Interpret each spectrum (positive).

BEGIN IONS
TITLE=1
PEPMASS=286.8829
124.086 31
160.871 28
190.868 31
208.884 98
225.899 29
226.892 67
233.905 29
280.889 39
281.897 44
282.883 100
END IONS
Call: Likely inorganic or metal-containing ion. Confidence 0.65. Observed at 10.2 min.

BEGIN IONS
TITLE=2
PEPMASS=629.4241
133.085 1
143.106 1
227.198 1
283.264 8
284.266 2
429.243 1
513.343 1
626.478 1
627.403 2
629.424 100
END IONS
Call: Small ions: 143.106 C8H15O2+. No formula scored well. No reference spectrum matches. Observed at 7.0 min.

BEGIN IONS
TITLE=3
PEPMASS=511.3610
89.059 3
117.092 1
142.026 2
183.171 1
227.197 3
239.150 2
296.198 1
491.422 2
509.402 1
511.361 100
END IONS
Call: Small ions: 89.059 C4H9O2+. Often a marker: 89.059 (polyethylene glycol unit); isomers are possible. No formula scored well. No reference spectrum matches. Observed at 8.0 min.

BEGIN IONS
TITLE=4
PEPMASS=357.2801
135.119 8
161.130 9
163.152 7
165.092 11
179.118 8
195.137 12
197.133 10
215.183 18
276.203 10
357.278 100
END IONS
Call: Tentative composition C24H37O2+. A better scan would help confirm this. Observed at 9.8 min.

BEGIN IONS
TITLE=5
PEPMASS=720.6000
227.200 98 C14H27O2+
228.205 14
255.231 63 C16H31O2+
256.236 8
283.264 100
284.268 19
311.297 4
720.598 49 C40H82NO9+ (precursor)
END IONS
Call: Tentative composition C40H82NO9+. Confidence 0.47. Observed at 9.5 min.

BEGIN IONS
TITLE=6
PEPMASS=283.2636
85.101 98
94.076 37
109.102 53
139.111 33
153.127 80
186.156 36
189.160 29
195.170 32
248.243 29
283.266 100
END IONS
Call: Small ions: 153.127 C10H17O+, 139.111 C9H15O+, 85.101 C6H13+. No formula scored well. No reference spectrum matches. Observed at 7.1 min.

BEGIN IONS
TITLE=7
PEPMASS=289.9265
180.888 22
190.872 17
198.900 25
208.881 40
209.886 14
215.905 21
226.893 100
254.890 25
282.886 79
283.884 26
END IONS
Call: Likely inorganic or metal-containing ion. Confidence 0.65. Observed at 10.3 min.

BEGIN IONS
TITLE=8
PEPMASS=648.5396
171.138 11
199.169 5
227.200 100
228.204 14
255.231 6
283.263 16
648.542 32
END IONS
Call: Tentative formulas, best first: C36H74NO8+ 0.27. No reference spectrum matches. Observed at 8.7 min.

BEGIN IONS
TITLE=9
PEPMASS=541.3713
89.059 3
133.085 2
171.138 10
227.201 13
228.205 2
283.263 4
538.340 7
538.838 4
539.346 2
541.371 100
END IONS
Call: Composition C28H54NaO8+; not identified further. A better scan would help confirm this. Observed at 7.1 min.

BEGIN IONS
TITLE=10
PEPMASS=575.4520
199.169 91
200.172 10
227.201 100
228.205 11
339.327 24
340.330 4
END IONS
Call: Tentative composition C32H63O8+. Observed at 8.2 min.

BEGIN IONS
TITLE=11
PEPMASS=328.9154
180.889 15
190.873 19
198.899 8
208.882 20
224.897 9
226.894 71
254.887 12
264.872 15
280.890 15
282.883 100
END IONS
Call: Likely inorganic or metal-containing ion. Confidence 0.80. Observed at 10.3 min.

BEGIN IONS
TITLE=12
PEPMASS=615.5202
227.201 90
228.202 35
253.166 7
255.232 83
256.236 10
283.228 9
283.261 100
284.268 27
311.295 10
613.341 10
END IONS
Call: No formula scored well. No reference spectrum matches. Observed at 9.7 min.

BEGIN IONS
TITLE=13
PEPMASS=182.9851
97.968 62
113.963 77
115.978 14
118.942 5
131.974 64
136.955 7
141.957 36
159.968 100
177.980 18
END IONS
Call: Likely inorganic or metal-containing ion. Confidence 0.80. Observed at 10.3 min.

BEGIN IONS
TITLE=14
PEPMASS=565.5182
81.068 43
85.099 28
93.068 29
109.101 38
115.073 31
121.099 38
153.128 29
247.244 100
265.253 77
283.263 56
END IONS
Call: Tentative composition C36H69O4+. Some main peaks are unassigned, so the spectrum may be mixed. Observed at 9.2 min.

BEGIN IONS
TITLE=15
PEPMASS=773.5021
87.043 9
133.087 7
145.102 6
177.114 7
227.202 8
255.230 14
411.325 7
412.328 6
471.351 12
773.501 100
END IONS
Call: No formula scored well. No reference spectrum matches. Observed at 6.6 min.

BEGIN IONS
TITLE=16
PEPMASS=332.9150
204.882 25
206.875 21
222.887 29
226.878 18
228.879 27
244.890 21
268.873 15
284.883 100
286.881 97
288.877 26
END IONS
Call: Likely inorganic or metal-containing ion. Confidence 0.80. Observed at 10.2 min.

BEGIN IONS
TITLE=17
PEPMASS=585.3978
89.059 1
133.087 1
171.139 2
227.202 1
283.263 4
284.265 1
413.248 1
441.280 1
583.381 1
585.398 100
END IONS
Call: Tentative composition C30H58NaO9+. Observed at 7.0 min.

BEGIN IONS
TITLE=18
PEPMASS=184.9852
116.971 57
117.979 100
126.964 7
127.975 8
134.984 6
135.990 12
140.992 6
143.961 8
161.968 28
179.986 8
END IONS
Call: Likely inorganic or metal-containing ion. Confidence 0.80. Observed at 10.2 min.

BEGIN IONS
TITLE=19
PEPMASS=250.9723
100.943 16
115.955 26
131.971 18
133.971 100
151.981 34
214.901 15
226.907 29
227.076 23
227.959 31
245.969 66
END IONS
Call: Likely inorganic or metal-containing ion. Confidence 0.65. Observed at 10.4 min.

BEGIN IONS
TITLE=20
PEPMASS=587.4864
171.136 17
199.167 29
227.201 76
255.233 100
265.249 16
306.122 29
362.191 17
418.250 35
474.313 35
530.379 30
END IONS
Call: Tentative composition C34H67O7+. A better scan would help confirm this. Observed at 9.2 min.

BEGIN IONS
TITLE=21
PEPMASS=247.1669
124.086 100 C6H10N3+
148.085 12 C8H10N3+ (C4H9N3 lost)
165.106 5
183.172 4
206.140 11
219.872 5
225.902 5
240.881 5
242.911 4
247.167 10 C12H19N6+ (precursor)
END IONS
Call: Tentatively 2-amino-4,6-dimethylpyrimidine, Cc1cc(C)nc(N)n1 (C6H9N3, [2M+H]+). This ion alone may not settle the call. Confidence 0.50. Observed at 10.1 min.

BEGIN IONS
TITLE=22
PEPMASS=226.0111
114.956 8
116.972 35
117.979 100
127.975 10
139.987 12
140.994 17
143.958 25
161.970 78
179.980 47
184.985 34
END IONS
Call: Likely inorganic or metal-containing ion. Confidence 0.80. Observed at 10.2 min.

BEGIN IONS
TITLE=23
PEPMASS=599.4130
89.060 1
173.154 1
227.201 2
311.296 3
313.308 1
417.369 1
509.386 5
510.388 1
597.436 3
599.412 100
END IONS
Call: Small ions: 173.154 C10H21O2+, 89.060 C4H9O2+. Often a marker: 89.060 (polyethylene glycol unit); isomers are possible. No formula scored well. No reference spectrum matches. Observed at 8.0 min.

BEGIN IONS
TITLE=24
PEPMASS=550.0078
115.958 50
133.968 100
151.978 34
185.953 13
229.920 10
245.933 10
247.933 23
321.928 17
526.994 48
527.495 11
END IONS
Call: Likely inorganic or metal-containing ion. Confidence 0.80. Observed at 10.3 min.

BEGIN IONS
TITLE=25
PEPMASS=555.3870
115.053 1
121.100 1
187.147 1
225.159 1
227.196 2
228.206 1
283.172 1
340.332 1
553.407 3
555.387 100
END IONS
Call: No formula scored well. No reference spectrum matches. Observed at 7.9 min.

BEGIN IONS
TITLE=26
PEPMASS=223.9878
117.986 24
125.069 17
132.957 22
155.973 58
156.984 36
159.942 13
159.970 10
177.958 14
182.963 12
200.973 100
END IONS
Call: Likely inorganic or metal-containing ion. Confidence 0.80. Observed at 10.1 min.

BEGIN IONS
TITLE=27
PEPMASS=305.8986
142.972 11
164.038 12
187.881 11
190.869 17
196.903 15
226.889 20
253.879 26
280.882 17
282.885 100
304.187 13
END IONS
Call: Likely inorganic or metal-containing ion. Confidence 0.65. Observed at 10.3 min.

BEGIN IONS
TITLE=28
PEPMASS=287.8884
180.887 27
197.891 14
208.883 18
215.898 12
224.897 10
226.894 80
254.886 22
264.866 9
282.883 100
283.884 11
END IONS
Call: Likely inorganic or metal-containing ion. Confidence 0.80. Observed at 10.3 min.

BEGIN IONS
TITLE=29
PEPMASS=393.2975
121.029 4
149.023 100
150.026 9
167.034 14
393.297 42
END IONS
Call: Ion C22H42NaO4+, likely [M+Na]+ of C22H42O4; structure open. Observed at 7.7 min.

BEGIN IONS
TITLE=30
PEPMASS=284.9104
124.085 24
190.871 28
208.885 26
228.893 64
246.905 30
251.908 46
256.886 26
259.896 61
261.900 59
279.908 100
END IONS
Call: Likely inorganic or metal-containing ion. Confidence 0.65. Observed at 10.1 min.

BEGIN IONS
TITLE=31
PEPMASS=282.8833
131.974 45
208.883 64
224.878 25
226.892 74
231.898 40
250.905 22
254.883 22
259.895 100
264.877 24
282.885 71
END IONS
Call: Likely inorganic or metal-containing ion. Confidence 0.65. Observed at 10.3 min.

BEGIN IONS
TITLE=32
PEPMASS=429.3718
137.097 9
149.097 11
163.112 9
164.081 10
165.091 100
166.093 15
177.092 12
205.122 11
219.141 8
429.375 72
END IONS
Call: Small ions: 165.091 C10H13O2+. Tentative formulas, best first: C29H49O2+ 0.46. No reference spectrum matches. Observed at 9.3 min.

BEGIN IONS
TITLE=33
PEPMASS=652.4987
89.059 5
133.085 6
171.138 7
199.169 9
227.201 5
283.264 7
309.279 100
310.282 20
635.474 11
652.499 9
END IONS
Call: Composition C34H70NO10+; not identified further. Observed at 6.9 min.

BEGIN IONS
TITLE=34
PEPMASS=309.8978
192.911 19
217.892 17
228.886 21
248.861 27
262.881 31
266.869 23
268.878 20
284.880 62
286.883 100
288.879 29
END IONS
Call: Likely inorganic or metal-containing ion. Confidence 0.65. Observed at 10.2 min.

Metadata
Sample origin: Homo sapiens
MS platform: maXis
Preparation in this study: Fecal swab heads extracted with 90% ethanol-water, sonicated, dried and resuspended; reverse-phase C18 UHPLC on Bruker Impact HD qTOF, positive ESI, data-dependent MS/MS.
Sample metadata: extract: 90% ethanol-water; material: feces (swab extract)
Title: AMG Veg 500 09222016
